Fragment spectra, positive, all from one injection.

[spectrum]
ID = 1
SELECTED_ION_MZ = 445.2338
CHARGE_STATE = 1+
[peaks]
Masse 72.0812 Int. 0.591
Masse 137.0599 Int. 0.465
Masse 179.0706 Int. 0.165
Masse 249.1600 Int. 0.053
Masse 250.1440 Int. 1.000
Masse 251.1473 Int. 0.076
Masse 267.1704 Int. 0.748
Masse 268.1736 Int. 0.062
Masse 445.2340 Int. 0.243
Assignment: Tentatively JBIR-94, COc1cc(CCC(=O)NCCCCNC(=O)CCc2ccc(O)c(OC)c2)ccc1O (C24H32N2O6, [M+H]+). Estimated probability 0.70. Observed at 3.3 min.
Candidates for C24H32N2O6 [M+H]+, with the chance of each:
  JBIR-94, COc1cc(CCC(=O)NCCCCNC(=O)CCc2ccc(O)c(OC)c2)ccc1O: 70%
  other: 30%
Peak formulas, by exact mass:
  445.2340 = precursor
  267.1704 = C14H23N2O3+ (C10H10O3 lost)
  250.1440 = C14H20NO3+ (C10H13NO3 lost)
  249.1600 = C14H21N2O2+ (C10H12O4 lost)
  179.0706 = C10H11O3+
  137.0599 = C8H9O2+
  72.0812 = C4H10N+

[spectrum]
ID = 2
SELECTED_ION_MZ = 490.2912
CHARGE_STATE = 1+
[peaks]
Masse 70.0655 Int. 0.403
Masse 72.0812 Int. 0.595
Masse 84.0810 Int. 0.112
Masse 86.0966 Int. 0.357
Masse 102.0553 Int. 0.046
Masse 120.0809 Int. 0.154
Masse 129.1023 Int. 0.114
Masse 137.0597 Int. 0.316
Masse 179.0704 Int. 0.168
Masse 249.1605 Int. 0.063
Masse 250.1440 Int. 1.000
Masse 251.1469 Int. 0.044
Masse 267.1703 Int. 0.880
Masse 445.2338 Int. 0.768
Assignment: Mass differences fit C2H7N to 445.2338. Fragments with one fitting formula: 129.1023 C6H13N2O+, 120.0809 C8H10N+, 86.0966 C5H12N+, 84.0810 C5H10N+, 72.0812 C4H10N+, 70.0655 C4H8N+. Often a marker: 120.0809 (phenylalanine immonium), 86.0966 (leucine or isoleucine immonium), 70.0655 (proline immonium); isomers are possible. Ranked ion formulas (unconfirmed): C26H40N3O6+ 0.47. Observed at 3.4 min.

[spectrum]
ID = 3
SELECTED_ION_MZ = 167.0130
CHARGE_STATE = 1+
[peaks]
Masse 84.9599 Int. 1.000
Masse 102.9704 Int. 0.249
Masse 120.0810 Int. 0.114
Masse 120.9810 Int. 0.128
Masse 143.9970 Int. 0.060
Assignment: Probably not a sample metabolite as such: calcium adduct ion, CaC5H7N2O2+. Estimated probability 0.86. Observed at 3.4 min.

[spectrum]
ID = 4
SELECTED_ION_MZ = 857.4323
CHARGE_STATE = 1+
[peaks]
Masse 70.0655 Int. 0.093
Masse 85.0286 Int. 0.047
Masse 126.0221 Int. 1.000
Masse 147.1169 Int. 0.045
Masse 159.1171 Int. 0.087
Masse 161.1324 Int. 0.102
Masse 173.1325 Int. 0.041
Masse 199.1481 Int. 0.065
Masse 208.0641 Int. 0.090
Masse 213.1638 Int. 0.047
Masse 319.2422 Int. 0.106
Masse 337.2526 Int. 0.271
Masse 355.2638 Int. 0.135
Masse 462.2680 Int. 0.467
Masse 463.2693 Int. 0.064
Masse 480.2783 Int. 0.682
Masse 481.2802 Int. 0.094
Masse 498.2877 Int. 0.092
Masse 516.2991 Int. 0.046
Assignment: Fragments with one fitting formula: 161.1324 C12H17+, 159.1171 C12H15+, 70.0655 C4H8N+. Observed at 3.4 min.

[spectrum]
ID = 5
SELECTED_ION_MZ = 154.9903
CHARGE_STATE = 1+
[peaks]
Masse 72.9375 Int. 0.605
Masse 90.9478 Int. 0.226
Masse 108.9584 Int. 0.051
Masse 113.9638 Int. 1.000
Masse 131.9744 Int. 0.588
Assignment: Likely inorganic or metal-containing ion. Estimated probability 0.80. Observed at 3.4 min.

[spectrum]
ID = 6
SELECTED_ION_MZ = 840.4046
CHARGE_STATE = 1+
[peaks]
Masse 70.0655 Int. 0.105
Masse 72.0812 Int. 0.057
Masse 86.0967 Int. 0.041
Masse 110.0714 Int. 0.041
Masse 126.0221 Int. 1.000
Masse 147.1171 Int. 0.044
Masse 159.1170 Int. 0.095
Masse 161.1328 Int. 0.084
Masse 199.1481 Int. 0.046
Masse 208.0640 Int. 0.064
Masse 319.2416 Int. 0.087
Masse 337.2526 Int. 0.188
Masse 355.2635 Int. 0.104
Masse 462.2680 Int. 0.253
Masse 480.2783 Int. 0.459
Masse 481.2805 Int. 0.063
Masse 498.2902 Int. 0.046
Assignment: Fragments with one fitting formula: 161.1328 C12H17+, 159.1170 C12H15+, 72.0812 C4H10N+, 70.0655 C4H8N+. Observed at 3.4 min.

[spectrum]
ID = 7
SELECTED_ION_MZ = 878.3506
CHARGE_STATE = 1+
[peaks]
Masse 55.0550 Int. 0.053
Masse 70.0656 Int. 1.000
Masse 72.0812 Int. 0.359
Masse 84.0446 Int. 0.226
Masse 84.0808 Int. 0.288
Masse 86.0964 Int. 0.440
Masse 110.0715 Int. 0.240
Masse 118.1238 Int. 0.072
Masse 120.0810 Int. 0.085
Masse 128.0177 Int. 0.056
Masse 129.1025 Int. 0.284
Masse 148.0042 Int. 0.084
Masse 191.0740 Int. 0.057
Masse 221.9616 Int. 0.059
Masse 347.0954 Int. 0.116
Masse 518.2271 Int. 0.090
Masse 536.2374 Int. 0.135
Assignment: Fragments with one fitting formula: 129.1025 C6H13N2O+, 120.0810 C8H10N+, 110.0715 C5H8N3+, 86.0964 C5H12N+, 84.0808 C5H10N+, 84.0446 C4H6NO+, 72.0812 C4H10N+, 70.0656 C4H8N+. Often a marker: 110.0715 (histidine immonium), 86.0964 (leucine or isoleucine immonium), 84.0808 (lysine or pipecolate immonium); isomers are possible. Observed at 3.4 min.

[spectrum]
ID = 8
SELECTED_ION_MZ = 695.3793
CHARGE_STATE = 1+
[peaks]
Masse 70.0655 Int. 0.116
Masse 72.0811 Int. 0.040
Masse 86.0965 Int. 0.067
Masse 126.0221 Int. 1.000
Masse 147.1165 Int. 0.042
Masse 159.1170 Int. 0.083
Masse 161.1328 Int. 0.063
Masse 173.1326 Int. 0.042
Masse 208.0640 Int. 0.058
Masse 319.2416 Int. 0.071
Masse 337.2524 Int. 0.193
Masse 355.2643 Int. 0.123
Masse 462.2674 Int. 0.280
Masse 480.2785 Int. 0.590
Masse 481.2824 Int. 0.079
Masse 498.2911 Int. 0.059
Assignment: C32H59N2O12S+; most likely C32H55NO12S as [M+NH4]+. No structure assigned. Estimated probability 0.89. Observed at 3.4 min.
Peak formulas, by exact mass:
  498.2911 = C22H44NO11+ (C10H15NOS lost)
  355.2643 = C24H35O2+
  208.0640 = C7H14NO4S+
  173.1326 = C13H17+
  161.1328 = C12H17+
  159.1170 = C12H15+
  147.1165 = C11H15+
  126.0221 = C2H8NO3S+
  86.0965 = C5H12N+
  72.0811 = C4H10N+
  70.0655 = C4H8N+

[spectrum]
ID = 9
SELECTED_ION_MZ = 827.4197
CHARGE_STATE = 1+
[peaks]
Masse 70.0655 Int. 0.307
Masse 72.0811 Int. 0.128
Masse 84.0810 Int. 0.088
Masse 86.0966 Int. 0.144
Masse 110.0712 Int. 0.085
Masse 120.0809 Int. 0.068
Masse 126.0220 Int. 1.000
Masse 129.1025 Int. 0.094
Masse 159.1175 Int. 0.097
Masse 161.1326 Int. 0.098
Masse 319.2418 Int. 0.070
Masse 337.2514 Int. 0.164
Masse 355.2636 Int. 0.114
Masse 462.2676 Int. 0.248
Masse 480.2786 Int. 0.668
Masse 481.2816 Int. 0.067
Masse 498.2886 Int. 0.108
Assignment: Fragments with one fitting formula: 161.1326 C12H17+, 159.1175 C12H15+, 129.1025 C6H13N2O+, 120.0809 C8H10N+, 110.0712 C5H8N3+, 86.0966 C5H12N+, 84.0810 C5H10N+, 72.0811 C4H10N+, 70.0655 C4H8N+. Often a marker: 70.0655 (proline immonium); isomers are possible. Observed at 3.5 min.

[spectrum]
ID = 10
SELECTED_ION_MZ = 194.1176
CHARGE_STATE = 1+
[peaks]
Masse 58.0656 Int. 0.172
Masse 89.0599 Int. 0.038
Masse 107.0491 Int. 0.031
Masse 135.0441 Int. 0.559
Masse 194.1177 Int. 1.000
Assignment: Tentatively (4-carboxyphenyl)methyl-trimethylazanium, C[N+](C)(C)Cc1ccc(C(=O)O)cc1 (C11H16NO2, [M]+). Estimated probability 0.58. Observed at 3.5 min.
Candidates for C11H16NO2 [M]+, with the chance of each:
  (4-carboxyphenyl)methyl-trimethylazanium, C[N+](C)(C)Cc1ccc(C(=O)O)cc1: 58%
  (3-carboxyphenyl)methyl-trimethylazanium, C[N+](C)(C)Cc1cccc(C(=O)O)c1: 6%
  other: 36%
Peak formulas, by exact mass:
  194.1177 = precursor
  135.0441 = C8H7O2+ (C3H9N lost)
  107.0491 = C7H7O+ (C4H9NO lost)
  58.0656 = C3H8N+ (C8H8O2 lost)

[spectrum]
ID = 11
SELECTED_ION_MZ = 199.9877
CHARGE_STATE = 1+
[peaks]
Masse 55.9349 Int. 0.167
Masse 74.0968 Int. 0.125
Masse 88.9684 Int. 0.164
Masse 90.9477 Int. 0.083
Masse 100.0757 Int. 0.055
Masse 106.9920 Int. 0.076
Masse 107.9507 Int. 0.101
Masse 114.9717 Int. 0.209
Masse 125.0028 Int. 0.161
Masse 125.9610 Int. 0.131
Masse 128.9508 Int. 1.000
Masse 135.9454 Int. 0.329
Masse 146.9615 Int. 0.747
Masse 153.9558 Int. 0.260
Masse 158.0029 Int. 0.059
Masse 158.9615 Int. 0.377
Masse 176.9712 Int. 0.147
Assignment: Likely inorganic or metal-containing ion. Estimated probability 0.80. Observed at 3.5 min.

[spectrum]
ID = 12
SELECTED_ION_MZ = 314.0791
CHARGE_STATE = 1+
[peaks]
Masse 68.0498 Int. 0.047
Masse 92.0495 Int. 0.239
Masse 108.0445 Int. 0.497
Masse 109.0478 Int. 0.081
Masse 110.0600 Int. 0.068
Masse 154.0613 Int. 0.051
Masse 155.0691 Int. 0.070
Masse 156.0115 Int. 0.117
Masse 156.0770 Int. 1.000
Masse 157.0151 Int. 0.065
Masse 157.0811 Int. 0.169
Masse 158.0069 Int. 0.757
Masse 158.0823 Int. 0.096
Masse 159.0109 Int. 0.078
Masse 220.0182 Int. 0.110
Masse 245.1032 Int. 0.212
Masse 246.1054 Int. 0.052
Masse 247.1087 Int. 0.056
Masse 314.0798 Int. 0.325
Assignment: Fragments with one fitting formula: 156.0770 C6H10N3O2+, 154.0613 C6H8N3O2+, 110.0600 C6H8NO+, 108.0445 C6H6NO+, 92.0495 C6H6N+. Observed at 3.6 min.

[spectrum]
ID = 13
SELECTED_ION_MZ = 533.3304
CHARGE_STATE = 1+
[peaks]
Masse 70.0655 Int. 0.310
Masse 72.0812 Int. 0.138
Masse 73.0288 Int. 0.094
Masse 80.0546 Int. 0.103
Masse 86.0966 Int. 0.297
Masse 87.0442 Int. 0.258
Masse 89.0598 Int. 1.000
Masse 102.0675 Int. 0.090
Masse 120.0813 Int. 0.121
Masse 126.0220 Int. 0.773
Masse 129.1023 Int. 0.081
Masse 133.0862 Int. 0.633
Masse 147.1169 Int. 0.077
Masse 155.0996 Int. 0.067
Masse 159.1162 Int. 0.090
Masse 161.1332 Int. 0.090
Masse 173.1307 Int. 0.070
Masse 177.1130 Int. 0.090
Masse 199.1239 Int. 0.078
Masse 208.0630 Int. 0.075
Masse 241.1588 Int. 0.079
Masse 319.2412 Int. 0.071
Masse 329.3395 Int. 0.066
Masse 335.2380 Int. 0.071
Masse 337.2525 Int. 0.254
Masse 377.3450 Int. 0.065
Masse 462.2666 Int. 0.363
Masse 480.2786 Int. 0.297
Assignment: Tentative composition C26H46N4NaO6+. Another ion of the same compound would help confirm this. Estimated probability 0.68. Observed at 3.6 min.
Peak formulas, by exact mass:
  337.2525 = C24H33O+ (C2H13N4NaO5 lost)
  335.2380 = C24H31O+ (C2H15N4NaO5 lost)
  241.1588 = C17H21O+
  199.1239 = C13H15N2+
  161.1332 = C12H17+
  159.1162 = C12H15+
  147.1169 = C11H15+
  129.1023 = C6H13N2O+
  120.0813 = C8H10N+
  87.0442 = C4H7O2+
  86.0966 = C5H12N+
  73.0288 = C3H5O2+
  72.0812 = C4H10N+
  70.0655 = C4H8N+

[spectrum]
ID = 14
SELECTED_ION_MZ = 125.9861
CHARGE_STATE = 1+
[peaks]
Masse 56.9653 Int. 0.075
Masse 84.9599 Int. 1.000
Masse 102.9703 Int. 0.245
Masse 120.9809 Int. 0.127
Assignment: Probably not a sample metabolite as such: calcium adduct ion, CaC3H4NO2+. Estimated probability 0.65. Observed at 3.6 min.

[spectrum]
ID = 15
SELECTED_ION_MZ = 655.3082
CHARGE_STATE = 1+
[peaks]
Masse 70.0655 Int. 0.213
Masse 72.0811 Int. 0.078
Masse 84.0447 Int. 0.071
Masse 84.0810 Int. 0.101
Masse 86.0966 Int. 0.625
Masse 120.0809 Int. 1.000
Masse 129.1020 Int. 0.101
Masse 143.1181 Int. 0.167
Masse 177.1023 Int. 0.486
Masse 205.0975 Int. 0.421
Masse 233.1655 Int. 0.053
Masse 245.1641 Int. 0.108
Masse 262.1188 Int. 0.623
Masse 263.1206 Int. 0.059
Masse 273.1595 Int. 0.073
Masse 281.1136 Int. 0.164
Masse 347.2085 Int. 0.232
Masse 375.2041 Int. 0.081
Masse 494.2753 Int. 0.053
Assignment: [M+H]+ of C32H42N6O9; a weak lead is CC(C)CC(NC(=O)CNC(=O)C(Cc1ccccc1)NC(=O)CN)C(=O)NC(Cc1ccccc1)C(=O)NC(CC(=O)O)C(=O)O or something close to it. Class: Polypeptides. Estimated probability 0.52. Observed at 3.6 min.
Candidates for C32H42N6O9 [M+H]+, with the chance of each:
  CC(C)CC(NC(=O)CNC(=O)C(Cc1ccccc1)NC(=O)CN)C(=O)NC(Cc1ccccc1)C(=O)NC(CC(=O)O)C(=O)O: 35%
  CCC(C)C(NC(=O)CNC(=O)C(Cc1ccccc1)NC(=O)CN)C(=O)NC(Cc1ccccc1)C(=O)NC(CC(=O)O)C(=O)O (in silico): 3%
  other: 62%
Peak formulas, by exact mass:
  347.2085 = C18H27N4O3+
  281.1136 = C13H17N2O5+
  273.1595 = C16H21N2O2+
  262.1188 = C13H16N3O3+
  233.1655 = C14H21N2O+
  205.0975 = C11H13N2O2+
  177.1023 = C10H13N2O+
  143.1181 = C7H15N2O+
  129.1020 = C6H13N2O+
  120.0809 = C8H10N+
  86.0966 = C5H12N+
  84.0810 = C5H10N+
  84.0447 = C4H6NO+
  72.0811 = C4H10N+
  70.0655 = C4H8N+
